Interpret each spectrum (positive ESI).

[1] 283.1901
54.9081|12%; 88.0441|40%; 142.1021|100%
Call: Tentative composition C16H27O4+. Another ion of the same compound would help confirm this. Much of the strong signal is not assigned to this ion. Retention time: 9.8 min.

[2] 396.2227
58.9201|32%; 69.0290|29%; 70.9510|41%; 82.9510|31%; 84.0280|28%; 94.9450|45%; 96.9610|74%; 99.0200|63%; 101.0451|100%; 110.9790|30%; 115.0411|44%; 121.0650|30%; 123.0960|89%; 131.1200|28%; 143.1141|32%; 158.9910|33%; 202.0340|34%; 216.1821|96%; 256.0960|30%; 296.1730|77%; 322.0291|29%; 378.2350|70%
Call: No confident match or formula. Retention time: 9.8 min.

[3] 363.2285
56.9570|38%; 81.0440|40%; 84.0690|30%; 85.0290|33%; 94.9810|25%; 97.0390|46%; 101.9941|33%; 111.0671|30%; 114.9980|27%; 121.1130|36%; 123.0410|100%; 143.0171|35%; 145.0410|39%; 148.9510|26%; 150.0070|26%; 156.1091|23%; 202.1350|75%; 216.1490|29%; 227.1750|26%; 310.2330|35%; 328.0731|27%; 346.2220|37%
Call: No confident match or formula. Retention time: 9.8 min.

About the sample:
Organism: Homo sapiens
MS platform: Orbitrap Eclipse
Method: MS/MS in quadrupole linear ion trap
Material: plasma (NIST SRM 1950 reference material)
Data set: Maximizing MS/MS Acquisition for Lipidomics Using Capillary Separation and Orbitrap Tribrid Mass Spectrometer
